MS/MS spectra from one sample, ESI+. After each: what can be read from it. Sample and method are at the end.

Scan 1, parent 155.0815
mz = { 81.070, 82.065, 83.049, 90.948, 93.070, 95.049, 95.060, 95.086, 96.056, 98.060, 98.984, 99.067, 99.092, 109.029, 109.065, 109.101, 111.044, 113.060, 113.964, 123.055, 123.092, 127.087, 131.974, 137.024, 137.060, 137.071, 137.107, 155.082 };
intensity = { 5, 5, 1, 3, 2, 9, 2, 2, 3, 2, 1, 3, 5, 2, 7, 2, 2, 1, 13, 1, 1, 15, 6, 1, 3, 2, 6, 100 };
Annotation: [M+H]+ of C7H10N2O2; a weak lead is Cyclo-prolylglycine, O=C1NCC(=O)N2CCCC12 or something close to it. Elutes at 63 s.

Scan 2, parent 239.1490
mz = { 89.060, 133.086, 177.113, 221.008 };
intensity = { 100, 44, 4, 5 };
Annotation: [M+H]+ of C10H22O6; a weak lead is pentaethylene glycol, OCCOCCOCCOCCOCCO or something close to it. Class: Organooxygen compounds. Confidence 0.58. Elutes at 73 s.
Annotated peaks: 89.060 C4H9O2+ | 133.086 C6H13O3+
Structure candidates for C10H22O6 [M+H]+, most likely first: pentaethylene glycol, OCCOCCOCCOCCOCCO (0.43) | something else (0.57)

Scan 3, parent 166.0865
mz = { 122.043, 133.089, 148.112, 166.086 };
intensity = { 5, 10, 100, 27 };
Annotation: Ion formula C9H12NO2+; adduct and structure open. Some main peaks are unassigned, so the spectrum may be mixed. Elutes at 54 s.

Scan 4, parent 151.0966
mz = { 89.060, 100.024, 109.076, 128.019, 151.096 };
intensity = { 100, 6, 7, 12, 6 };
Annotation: Likely Triethylene glycol, OCCOCCOCCO (C6H14O4, [M+H]+). Class: Organooxygen compounds. Confidence 0.80. Elutes at 58 s.
Annotated peaks: 89.060 C4H9O2+ loss of C2H6O2 | 151.096 precursor
Structure candidates for C6H14O4 [M+H]+, most likely first: Triethylene glycol, OCCOCCOCCO (0.80) | something else (0.20)

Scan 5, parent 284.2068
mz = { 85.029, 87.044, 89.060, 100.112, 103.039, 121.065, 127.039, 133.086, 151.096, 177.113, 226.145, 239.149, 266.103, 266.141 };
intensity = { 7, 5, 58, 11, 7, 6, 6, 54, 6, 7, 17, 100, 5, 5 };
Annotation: Ion C12H30NO6+, likely [M+NH4]+ of C12H26O6; structure open. Confidence 0.83. Elutes at 73 s.
Annotated peaks: 85.029 C4H5O2+ | 87.044 C4H7O2+ | 89.060 C4H9O2+ | 103.039 C4H7O3+ | 121.065 C8H9O+ | 127.039 C6H7O3+ | 133.086 C6H13O3+ | 151.096 C6H15O4+ | 239.149 C10H23O6+ loss of C2H7N

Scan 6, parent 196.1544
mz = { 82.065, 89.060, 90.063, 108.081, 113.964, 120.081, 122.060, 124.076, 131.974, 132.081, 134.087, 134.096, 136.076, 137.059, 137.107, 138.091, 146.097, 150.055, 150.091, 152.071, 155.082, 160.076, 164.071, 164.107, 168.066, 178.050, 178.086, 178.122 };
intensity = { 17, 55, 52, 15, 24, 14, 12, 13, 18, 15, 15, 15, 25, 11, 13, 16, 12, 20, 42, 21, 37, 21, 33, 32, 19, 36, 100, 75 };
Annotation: Tentative composition C8H22NO4+. This ion alone may not settle the call. Elutes at 59 s.

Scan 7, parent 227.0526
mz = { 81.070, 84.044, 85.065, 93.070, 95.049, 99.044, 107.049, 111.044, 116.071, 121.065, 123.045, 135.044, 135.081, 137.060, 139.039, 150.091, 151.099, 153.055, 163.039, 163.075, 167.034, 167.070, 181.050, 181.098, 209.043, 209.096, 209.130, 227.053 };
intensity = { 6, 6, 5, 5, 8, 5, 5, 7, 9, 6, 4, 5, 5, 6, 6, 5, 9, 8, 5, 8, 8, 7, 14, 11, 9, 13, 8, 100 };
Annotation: Tentative composition C8H12NaO6+. Confidence 0.65. Elutes at 70 s.
Annotated peaks: 81.070 C6H9+ | 85.065 C5H9O+ | 95.049 C6H7O+ | 99.044 C5H7O2+ | 107.049 C7H7O+ | 111.044 C6H7O2+ | 123.045 C7H7O2+ | 135.044 C8H7O2+ loss of H5NaO4 | 139.039 C7H7O3+ loss of CH5NaO3 | 153.055 C8H9O3+ loss of H3NaO3 | 167.034 C8H7O4+ loss of H5NaO2 | 209.043 C8H10NaO5+ loss of H2O | 227.053 precursor

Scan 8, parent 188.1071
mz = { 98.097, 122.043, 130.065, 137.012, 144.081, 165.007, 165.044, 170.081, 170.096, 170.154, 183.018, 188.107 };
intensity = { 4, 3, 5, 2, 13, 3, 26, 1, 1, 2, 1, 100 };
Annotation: Ion formula C12H14NO+; adduct and structure open. This scan alone may not settle the call. Elutes at 48 s.

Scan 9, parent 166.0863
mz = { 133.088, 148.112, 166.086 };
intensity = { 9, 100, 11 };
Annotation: Ion formula C9H12NO2+; adduct and structure open. Some main peaks are unassigned, so the spectrum may be mixed. Elutes at 60 s.

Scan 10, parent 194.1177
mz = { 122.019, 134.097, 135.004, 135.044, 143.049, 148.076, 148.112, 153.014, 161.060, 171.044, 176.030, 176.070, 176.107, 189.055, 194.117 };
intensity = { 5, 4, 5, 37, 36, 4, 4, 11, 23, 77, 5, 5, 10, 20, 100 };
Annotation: Ion formula C11H16NO2+; adduct and structure open. This scan alone may not settle the call. Elutes at 53 s.

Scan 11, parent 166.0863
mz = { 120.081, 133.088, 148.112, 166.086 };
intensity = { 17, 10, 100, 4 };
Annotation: Ion formula C9H12NO2+; adduct and structure open. Some main peaks are unassigned, so the spectrum may be mixed. Elutes at 72 s.

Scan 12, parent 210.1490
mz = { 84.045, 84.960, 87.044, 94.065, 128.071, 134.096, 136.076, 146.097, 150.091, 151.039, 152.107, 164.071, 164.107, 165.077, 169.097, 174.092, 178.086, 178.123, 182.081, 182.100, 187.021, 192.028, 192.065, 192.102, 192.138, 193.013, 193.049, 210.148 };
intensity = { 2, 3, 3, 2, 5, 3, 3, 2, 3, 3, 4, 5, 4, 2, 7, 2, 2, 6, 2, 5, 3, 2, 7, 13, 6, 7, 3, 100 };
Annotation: Tentative composition C12H20NO2+. Elutes at 74 s.

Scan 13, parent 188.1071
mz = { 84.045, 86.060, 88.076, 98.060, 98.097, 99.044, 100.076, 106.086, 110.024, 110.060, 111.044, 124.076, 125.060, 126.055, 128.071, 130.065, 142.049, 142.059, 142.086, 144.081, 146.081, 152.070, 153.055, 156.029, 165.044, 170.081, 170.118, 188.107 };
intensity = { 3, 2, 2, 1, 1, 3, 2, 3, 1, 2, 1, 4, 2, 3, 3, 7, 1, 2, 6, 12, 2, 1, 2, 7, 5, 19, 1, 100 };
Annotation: Tentative composition C12H14NO+. Elutes at 75 s.

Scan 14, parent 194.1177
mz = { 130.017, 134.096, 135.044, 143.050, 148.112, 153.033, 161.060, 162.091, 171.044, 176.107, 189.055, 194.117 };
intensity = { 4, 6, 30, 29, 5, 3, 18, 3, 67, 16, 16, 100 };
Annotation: Ion formula C11H16NO2+; adduct and structure open. This scan alone may not settle the call. Elutes at 47 s.

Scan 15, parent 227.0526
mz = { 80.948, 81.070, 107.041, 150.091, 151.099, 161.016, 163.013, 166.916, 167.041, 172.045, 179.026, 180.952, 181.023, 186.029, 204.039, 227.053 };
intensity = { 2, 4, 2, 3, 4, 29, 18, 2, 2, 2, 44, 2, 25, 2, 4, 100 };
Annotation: Tentative composition C8H12NaO6+. This ion alone may not settle the call. Some main peaks are unassigned, so the spectrum may be mixed. Elutes at 44 s.

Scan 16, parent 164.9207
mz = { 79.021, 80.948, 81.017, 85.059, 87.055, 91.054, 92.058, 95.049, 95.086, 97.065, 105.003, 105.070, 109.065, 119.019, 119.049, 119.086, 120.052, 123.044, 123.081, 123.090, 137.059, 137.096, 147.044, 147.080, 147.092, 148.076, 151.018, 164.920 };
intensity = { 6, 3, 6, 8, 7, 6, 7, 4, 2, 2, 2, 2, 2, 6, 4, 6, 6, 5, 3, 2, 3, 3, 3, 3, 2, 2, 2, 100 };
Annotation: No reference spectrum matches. No confident formula. Elutes at 50 s.

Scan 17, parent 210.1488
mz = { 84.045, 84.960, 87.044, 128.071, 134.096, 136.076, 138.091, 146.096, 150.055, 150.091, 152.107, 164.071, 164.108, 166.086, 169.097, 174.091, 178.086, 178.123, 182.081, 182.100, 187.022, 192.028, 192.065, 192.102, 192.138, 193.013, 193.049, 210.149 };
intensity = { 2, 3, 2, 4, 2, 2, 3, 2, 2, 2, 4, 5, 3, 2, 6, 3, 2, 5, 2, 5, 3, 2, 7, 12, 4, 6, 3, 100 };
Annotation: Tentative composition C12H20NO2+. Elutes at 67 s.

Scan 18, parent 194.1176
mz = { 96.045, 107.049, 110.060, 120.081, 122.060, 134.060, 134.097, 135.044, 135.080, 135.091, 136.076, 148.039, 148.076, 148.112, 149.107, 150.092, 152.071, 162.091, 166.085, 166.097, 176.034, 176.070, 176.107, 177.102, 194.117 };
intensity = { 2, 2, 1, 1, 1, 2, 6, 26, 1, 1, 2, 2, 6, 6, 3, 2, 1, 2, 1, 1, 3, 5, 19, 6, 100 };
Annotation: Ion formula C11H16NO2+; adduct and structure open. This scan alone may not settle the call. Confidence 0.96. Elutes at 72 s.
Annotated peaks: 96.045 C5H6NO+ loss of C6H10O | 107.049 C7H7O+ loss of C4H9NO | 110.060 C6H8NO+ loss of C5H8O | 120.081 C8H10N+ loss of C3H6O2 | 122.060 C7H8NO+ loss of C4H8O | 134.060 C8H8NO+ loss of C3H8O | 134.097 C9H12N+ loss of C2H4O2 | 135.044 C8H7O2+ loss of C3H9N | 135.080 C9H11O+ loss of C2H5NO | 136.076 C8H10NO+ loss of C3H6O | 148.076 C9H10NO+ loss of C2H6O | 148.112 C10H14N+ loss of CH2O2 | 150.092 C9H12NO+ loss of C2H4O | 152.071 C8H10NO2+ loss of C3H6 | 162.091 C10H12NO+ loss of CH4O | 176.107 C11H14NO+ loss of H2O | 194.117 precursor

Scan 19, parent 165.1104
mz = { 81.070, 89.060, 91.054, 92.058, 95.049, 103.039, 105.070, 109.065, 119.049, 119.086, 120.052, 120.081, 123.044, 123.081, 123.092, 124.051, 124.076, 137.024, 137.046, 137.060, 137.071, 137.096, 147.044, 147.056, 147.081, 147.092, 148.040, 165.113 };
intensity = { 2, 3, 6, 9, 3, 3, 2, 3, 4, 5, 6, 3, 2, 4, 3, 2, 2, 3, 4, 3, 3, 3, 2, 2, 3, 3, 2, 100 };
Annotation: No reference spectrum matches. No confident formula. Mass differences fit C2H7N to 120.052. Low-mass fragments fit 89.060 C4H9O2+. Commonly read as 89.060 (polyethylene glycol unit), though other structures fit. Elutes at 71 s.

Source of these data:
Source given for the study: environmental samples
Instrument: Q Exactive
Material: aerosol filter extract
Title: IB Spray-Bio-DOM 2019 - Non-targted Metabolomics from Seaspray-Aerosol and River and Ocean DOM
